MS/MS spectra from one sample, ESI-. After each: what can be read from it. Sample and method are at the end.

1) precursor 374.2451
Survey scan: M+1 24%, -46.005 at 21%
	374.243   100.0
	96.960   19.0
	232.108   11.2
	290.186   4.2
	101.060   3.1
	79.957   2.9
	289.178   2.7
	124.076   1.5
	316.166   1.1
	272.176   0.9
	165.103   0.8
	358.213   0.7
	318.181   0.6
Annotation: Ion formula probably C21H32N3O3-. Retention 58 s. Energy setting: 35.

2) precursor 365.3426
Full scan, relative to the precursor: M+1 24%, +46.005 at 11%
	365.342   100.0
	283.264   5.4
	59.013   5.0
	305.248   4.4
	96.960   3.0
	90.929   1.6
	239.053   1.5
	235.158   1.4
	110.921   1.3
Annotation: Composition C24H45O2-; not identified further. Retention 58 s. Energy setting: 35.

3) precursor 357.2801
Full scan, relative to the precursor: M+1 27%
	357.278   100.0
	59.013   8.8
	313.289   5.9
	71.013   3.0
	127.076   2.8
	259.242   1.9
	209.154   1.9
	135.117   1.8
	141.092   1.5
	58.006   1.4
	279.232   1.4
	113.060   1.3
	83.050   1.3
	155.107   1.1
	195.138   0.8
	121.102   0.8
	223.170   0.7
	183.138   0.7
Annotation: Likely formula C24H38O2 ([M-H]-, ion C24H37O2-). Likely class: Fatty Acyls. (p = 1.00). Retention 58 s. Energy setting: 35.
Peak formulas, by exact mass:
m/z 59.013 C2H3O2-
m/z 71.013 C3H3O2-
m/z 83.050 C5H7O-
m/z 113.060 C6H9O2-
m/z 121.102 C9H13-
m/z 127.076 C7H11O2-
m/z 135.117 C10H15-
m/z 141.092 C8H13O2-
m/z 155.107 C9H15O2-
m/z 183.138 C11H19O2- loss of C13H18
m/z 195.138 C12H19O2- loss of C12H18
m/z 209.154 C13H21O2- loss of C11H16
m/z 223.170 C14H23O2- loss of C10H14
m/z 259.242 C19H31- loss of C5H6O2
m/z 279.232 C18H31O2- loss of C6H6
m/z 313.289 C23H37- loss of CO2
m/z 357.278 C24H37O2- precursor

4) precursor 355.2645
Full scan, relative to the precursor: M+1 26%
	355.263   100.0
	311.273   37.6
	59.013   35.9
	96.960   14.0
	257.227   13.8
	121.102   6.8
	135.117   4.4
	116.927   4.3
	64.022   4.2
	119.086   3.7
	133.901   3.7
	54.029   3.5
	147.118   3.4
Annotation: Tentatively the lipid FA 24:6 (C24H36O2, [M-H]-). (p = 0.59). Retention 58 s. Energy setting: 35.
Peak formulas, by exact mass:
m/z 59.013 C2H3O2-
m/z 119.086 C9H11-
m/z 121.102 C9H13-
m/z 135.117 C10H15-
m/z 147.118 C11H15-
m/z 257.227 C19H29- loss of C5H6O2
m/z 311.273 C23H35- loss of CO2
m/z 355.263 C24H35O2- precursor

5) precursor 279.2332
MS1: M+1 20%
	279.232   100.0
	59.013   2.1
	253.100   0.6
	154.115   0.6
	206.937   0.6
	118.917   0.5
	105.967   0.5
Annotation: Ion formula probably C18H31O2-. This scan alone may not settle the call. Retention 59 s. Energy setting: 35.

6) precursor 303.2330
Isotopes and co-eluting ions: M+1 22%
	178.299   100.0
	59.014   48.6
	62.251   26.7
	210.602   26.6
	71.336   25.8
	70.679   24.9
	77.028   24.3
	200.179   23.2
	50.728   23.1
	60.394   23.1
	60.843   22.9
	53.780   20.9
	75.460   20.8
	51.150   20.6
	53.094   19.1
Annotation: Likely formula C20H32O2 ([M-H]-, ion C20H31O2-). Much of the strong signal is not assigned to this ion. Retention 60 s. Energy setting: 35.

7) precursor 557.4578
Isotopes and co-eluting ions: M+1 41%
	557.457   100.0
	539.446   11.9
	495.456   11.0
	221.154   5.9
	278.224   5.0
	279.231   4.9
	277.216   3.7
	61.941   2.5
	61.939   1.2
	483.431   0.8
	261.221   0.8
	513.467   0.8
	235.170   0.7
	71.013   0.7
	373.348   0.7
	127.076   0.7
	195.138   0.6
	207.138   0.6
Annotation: Composition C36H61O4-; not identified further. Likely class: Fatty Acyls. (p = 1.00). Retention 61 s. Energy setting: 35.
Peak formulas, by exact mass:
m/z 71.013 C3H3O2-
m/z 127.076 C7H11O2-
m/z 195.138 C12H19O2-
m/z 207.138 C13H19O2-
m/z 221.154 C14H21O2-
m/z 235.170 C15H23O2-
m/z 261.221 C18H29O-
m/z 277.216 C18H29O2-
m/z 278.224 C18H30O2-•
m/z 279.231 C18H31O2-
m/z 495.456 C35H59O- loss of CH2O3
m/z 557.457 C36H61O4- precursor

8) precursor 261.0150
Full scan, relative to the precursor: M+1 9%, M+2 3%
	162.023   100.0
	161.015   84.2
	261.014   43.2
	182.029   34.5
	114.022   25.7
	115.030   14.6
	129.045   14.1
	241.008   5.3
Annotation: Tentatively 6-(difluoromethoxy)-2-methylsulfonyl-1H-benzimidazole, CS(=O)(=O)c1nc2ccc(OC(F)F)cc2[nH]1 or a related isomer (C9H8F2N2O3S, [M-H]-). (p = 0.51). Retention 61 s. Energy setting: 35.
Chance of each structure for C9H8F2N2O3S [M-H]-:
6-(difluoromethoxy)-2-methylsulfonyl-1H-benzimidazole, CS(=O)(=O)c1nc2ccc(OC(F)F)cc2[nH]1, p=0.41
something else, p=0.59
Peak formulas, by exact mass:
m/z 129.045 C8H5N2- loss of CH2F2O3S
m/z 182.029 C8H4F2N2O-•
m/z 241.008 C9H6FN2O3S- loss of HF
m/z 261.014 C9H7F2N2O3S- precursor

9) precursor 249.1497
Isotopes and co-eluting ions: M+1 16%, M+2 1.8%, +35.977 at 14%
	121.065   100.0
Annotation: Likely Gemfibrozil, Cc1ccc(C)c(OCCCC(C)(C)C(=O)O)c1 or a close isomer (C15H22O3, [M-H]-). (p = 0.78). Retention 61 s. Energy setting: 35.
Chance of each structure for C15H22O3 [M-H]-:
Gemfibrozil, Cc1ccc(C)c(OCCCC(C)(C)C(=O)O)c1, p=0.30
7-(2,5-dimethylphenoxy)heptanoic acid, Cc1ccc(C)c(OCCCCCCC(=O)O)c1, p=0.06
something else, p=0.64
Peak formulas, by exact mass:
m/z 121.065 C8H9O- loss of C7H12O2

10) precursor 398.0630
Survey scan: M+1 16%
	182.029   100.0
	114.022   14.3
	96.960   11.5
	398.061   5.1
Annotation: Tentatively COc1ccnc(CS(=O)(=O)c2nc3ccc(OC(F)F)cc3[nH]2)c1OC or a related isomer (C16H15F2N3O5S, [M-H]-). Likely class: Benzimidazoles. (p = 0.53). Retention 62 s. Energy setting: 35.
Chance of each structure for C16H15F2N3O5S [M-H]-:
COc1ccnc(CS(=O)(=O)c2nc3ccc(OC(F)F)cc3[nH]2)c1OC, p=0.48
something else, p=0.52
Peak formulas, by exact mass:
m/z 96.960 HO4S-
m/z 182.029 C5H9FNO3S-
m/z 398.061 C16H14F2N3O5S- precursor

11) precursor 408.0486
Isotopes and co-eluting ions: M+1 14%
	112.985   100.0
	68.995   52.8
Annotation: [M+CF3COO]- of C12H13N3O4S: Acetyl-sulfamethoxazole, CC(=O)Nc1ccc(S(=O)(=O)Nc2cc(C)on2)cc1. Likely class: Benzene and substituted derivatives. Another ion of the same compound would help confirm this. (p = 0.91). Retention 70 s. Energy setting: 35.
Peak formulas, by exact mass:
m/z 68.995 CF3-
m/z 112.985 C2F3O2-

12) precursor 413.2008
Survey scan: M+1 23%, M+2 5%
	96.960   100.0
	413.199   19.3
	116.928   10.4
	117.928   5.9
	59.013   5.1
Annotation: Likely formula C21H34O6S ([M-H]-, ion C21H33O6S-). Likely class: Steroids and steroid derivatives. (p = 0.85). Retention 77 s. Energy setting: 35.
Chance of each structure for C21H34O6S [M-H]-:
CC(O)C1(O)CCC2C3CC=C4CC(OS(=O)(=O)O)CCC4(C)C3CCC21C, p=0.11
N-Palmitoyl Arginine, CC12CCC3C(CCC4CCCCC43C)C1CCC2=CC(O)(O)OS(=O)(=O)O, p=0.06
something else, p=0.83
Peak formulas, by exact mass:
m/z 59.013 C2H3O2-
m/z 96.960 HO4S-
m/z 413.199 C21H33O6S- precursor

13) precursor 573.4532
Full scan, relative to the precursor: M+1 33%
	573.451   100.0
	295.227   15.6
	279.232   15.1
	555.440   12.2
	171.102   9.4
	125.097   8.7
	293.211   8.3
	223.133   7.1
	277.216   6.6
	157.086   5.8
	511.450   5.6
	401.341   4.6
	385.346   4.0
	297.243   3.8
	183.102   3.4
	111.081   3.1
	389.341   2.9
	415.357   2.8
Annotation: Tentatively the lipid FA 36:5;O3 (C36H62O5, [M-H]-). (p = 0.54). Retention 79 s. Energy setting: 35.
Peak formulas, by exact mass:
m/z 111.081 C7H11O-
m/z 125.097 C8H13O-
m/z 157.086 C8H13O3-
m/z 171.102 C9H15O3-
m/z 183.102 C10H15O3-
m/z 223.133 C13H19O3-
m/z 277.216 C18H29O2-
m/z 279.232 C18H31O2-
m/z 293.211 C18H29O3-
m/z 295.227 C18H31O3-
m/z 297.243 C18H33O3-
m/z 385.346 C27H45O- loss of C9H16O4
m/z 389.341 C26H45O2- loss of C10H16O3
m/z 401.341 C27H45O2- loss of C9H16O3
m/z 415.357 C28H47O2- loss of C8H14O3
m/z 511.450 C35H59O2- loss of CH2O3
m/z 555.440 C36H59O4- loss of H2O
m/z 573.451 C36H61O5- precursor

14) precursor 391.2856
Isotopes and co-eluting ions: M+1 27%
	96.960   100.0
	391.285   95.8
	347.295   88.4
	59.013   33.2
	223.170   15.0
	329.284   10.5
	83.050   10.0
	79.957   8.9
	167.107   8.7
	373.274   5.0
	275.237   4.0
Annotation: Likely formula C24H40O4 ([M-H]-, ion C24H39O4-). Likely class: Fatty Acyls. (p = 0.98). Retention 81 s. Energy setting: 35.
Peak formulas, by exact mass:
m/z 59.013 C2H3O2-
m/z 83.050 C5H7O-
m/z 167.107 C10H15O2-
m/z 223.170 C14H23O2- loss of C10H16O2
m/z 347.295 C23H39O2- loss of CO2
m/z 391.285 C24H39O4- precursor

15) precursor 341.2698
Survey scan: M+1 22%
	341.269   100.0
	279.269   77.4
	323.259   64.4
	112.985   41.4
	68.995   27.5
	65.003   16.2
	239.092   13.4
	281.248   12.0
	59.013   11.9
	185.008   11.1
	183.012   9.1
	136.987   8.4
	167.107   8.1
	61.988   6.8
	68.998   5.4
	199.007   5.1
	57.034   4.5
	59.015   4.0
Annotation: Composition C20H37O4-; not identified further. Retention 84 s. Energy setting: 35.

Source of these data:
Species: Homo sapiens
Acquired on: Thermo Orbitrap Fusion Lumos Tribrid
Sample: method: HILIC negative; treatment: CD19 CAR T cell therapy; clinical group: leukemia, long-term responder to CD19 CAR T therapy; time: day 28 after CAR T infusion; material: bone marrow serum; sample source: Bone marrow serum
Project: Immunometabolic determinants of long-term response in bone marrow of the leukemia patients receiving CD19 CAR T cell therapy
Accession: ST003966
